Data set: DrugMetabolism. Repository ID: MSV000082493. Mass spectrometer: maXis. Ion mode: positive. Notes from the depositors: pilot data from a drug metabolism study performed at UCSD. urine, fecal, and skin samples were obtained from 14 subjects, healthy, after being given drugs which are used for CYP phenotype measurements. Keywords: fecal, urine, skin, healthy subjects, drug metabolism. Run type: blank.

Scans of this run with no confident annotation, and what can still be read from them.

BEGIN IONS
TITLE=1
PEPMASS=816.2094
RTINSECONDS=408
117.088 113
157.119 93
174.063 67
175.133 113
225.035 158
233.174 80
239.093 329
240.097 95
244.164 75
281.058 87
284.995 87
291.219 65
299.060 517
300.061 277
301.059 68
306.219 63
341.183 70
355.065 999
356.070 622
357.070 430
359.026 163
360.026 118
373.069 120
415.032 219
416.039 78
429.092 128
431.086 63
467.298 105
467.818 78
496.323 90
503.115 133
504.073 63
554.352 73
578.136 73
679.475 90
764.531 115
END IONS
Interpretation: Reads as siloxane background ion. This scan alone may not settle the call. (p = 0.93)

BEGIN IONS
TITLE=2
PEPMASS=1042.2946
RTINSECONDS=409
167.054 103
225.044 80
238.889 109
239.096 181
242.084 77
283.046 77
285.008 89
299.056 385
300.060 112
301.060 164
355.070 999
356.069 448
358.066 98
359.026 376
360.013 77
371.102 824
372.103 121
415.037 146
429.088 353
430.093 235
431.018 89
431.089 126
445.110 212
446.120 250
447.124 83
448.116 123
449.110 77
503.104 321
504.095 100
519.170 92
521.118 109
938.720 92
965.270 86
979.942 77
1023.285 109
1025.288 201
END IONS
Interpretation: Reads as siloxane background ion. This scan alone may not settle the call. (p = 0.93)

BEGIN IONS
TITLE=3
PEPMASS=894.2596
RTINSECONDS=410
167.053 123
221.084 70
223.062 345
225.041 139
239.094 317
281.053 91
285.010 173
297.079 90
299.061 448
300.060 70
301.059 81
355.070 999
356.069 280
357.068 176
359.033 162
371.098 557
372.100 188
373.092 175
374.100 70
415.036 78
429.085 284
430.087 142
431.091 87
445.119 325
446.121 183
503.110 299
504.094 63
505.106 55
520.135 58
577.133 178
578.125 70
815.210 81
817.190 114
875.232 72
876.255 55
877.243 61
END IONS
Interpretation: Reads as siloxane background ion. This scan alone may not settle the call. (p = 0.93)

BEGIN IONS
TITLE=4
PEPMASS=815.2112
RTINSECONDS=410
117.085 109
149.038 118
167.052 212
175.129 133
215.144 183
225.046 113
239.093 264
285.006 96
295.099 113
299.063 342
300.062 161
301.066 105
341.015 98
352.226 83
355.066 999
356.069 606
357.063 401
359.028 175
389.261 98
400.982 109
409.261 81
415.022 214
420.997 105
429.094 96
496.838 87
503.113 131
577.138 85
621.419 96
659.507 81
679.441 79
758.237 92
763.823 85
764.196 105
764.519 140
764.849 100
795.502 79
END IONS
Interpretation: Reads as siloxane background ion. This scan alone may not settle the call. (p = 0.93)

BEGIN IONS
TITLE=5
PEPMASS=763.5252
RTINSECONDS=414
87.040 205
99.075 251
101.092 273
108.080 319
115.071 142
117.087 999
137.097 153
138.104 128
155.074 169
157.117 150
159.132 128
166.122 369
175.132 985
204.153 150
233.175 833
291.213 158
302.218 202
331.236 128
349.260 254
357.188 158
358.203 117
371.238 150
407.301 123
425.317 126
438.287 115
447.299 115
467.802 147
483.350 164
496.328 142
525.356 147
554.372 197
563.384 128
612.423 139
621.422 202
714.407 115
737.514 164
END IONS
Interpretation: Ion formula probably C42H77NaO8P+. This ion alone may not settle the call. (p = 0.62).
Peak formulas, by exact mass: 483.350: C26H53NaO4P+; 291.213: C15H31O5+; 233.175: C12H25O4+; 175.132: C9H19O3+; 137.097: C9H13O+

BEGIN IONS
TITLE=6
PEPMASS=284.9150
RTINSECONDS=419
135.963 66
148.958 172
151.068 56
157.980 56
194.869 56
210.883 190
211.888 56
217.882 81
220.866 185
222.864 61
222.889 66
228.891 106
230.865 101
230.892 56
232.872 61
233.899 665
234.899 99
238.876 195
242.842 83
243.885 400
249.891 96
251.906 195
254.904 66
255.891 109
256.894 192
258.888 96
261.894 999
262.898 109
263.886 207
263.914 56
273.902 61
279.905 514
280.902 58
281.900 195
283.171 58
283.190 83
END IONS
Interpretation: Reads as inorganic or metal-containing ion. This scan alone may not settle the call. (p = 0.78)

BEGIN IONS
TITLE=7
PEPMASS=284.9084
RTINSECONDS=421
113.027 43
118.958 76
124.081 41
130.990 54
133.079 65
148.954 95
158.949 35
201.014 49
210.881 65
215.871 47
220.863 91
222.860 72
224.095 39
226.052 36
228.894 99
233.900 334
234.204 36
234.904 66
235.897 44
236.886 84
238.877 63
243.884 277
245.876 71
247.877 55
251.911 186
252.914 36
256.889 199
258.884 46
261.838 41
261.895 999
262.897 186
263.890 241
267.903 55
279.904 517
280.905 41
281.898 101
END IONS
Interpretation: Reads as inorganic or metal-containing ion. This scan alone may not settle the call. (p = 0.64)

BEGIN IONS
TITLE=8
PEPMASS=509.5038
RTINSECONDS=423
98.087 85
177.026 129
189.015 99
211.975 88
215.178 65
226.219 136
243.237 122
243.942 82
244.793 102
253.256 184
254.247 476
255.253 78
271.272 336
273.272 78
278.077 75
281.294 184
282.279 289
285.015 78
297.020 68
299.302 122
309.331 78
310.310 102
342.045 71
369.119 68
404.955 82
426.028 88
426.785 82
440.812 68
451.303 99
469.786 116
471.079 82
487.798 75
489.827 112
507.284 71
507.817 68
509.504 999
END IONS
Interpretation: Composition C32H65N2O2+; not identified further. This scan alone may not settle the call.

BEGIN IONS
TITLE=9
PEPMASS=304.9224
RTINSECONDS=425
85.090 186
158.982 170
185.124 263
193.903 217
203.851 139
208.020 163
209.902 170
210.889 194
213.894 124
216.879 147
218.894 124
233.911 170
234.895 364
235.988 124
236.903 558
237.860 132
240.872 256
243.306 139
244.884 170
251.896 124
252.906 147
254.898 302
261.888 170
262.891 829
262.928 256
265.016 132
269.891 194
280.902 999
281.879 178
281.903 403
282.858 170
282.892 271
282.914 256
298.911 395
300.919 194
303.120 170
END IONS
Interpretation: Ion formula probably C6H7Cl2N2O4S2+. This scan alone may not settle the call.

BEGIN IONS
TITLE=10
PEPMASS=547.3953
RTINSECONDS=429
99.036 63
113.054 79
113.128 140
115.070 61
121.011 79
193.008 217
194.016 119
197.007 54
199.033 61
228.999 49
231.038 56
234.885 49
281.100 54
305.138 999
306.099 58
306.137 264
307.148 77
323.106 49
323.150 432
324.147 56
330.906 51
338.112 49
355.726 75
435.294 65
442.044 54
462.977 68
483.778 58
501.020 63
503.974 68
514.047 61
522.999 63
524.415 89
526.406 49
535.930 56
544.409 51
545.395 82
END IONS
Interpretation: C33H55O6+; most likely C33H54O6 as [M+H]+. No structure assigned. Likely class: Benzene and substituted derivatives. (p = 0.76).
Structure candidates for C33H54O6 [M+H]+, most likely first: 0.23 Tris(2-ethylhexyl)trimellitate, CCCCC(CC)COC(=O)c1ccc(C(=O)OCC(CC)CCCC)c(C(=O)OCC(CC)CCCC)c1; 0.10 trioctyl benzene-1,2,4-tricarboxylate, CCCCCCCCOC(=O)c1ccc(C(=O)OCCCCCCCC)c(C(=O)OCCCCCCCC)c1; 0.67 none of these
Peak formulas, by exact mass: 323.150: C17H23O6+; 305.138: C17H21O5+; 281.100: C14H17O6+; 197.007: C8H5O6+

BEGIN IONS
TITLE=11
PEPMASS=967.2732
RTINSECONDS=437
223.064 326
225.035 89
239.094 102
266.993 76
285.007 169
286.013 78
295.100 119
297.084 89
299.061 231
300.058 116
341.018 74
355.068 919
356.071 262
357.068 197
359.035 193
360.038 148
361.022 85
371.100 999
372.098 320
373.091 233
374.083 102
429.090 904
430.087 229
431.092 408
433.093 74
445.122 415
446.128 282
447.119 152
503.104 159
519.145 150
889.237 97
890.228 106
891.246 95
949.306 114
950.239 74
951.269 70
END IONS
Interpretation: Reads as siloxane background ion. (p = 0.95)

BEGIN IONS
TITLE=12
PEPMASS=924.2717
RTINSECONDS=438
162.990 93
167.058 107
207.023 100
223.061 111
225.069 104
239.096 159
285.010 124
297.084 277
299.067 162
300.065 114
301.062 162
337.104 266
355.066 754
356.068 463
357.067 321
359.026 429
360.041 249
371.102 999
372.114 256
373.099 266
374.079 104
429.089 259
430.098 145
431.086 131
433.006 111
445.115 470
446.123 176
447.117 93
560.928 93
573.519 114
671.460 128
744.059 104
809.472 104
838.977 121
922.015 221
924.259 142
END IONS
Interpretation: Reads as siloxane background ion. This scan alone may not settle the call. (p = 0.93)

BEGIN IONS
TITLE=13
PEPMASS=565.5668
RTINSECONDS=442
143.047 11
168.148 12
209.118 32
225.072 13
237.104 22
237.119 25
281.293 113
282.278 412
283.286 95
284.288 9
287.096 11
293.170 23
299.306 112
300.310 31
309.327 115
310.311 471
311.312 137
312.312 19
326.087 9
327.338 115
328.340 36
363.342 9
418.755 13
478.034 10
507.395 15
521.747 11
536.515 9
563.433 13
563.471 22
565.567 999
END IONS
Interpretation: Likely N-[2-(hexadecanoylamino)ethyl]octadecanamide, CCCCCCCCCCCCCCCCCC(=O)NCCNC(=O)CCCCCCCCCCCCCCC or a close isomer (C36H72N2O2, [M+H]+). (p = 0.72).
Structure candidates for C36H72N2O2 [M+H]+, most likely first: 0.72 N-[2-(hexadecanoylamino)ethyl]octadecanamide, CCCCCCCCCCCCCCCCCC(=O)NCCNC(=O)CCCCCCCCCCCCCCC; 0.28 none of these
Peak formulas, by exact mass: 565.567: C36H73N2O2+ precursor; 327.338: C20H43N2O+; 310.311: C20H40NO+; 309.327: C20H41N2+; 299.306: C18H39N2O+; 282.278: C18H36NO+; 281.293: C18H37N2+

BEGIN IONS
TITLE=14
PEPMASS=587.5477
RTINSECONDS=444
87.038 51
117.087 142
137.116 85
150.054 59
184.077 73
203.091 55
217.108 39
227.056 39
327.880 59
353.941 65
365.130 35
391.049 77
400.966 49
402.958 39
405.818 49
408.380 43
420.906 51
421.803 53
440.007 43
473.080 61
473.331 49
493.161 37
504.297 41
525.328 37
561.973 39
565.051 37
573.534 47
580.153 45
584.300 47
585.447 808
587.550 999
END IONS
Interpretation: Composition C36H72N2NaO2+; not identified further. This ion alone may not settle the call.

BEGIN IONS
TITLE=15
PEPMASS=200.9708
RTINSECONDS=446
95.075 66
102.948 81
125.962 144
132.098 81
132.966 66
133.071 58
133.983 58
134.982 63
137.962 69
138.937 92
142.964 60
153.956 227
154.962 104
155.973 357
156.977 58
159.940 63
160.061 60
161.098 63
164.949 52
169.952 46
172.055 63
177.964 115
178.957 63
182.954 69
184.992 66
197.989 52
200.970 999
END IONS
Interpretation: Reads as inorganic or metal-containing ion. This scan alone may not settle the call. (p = 0.77)
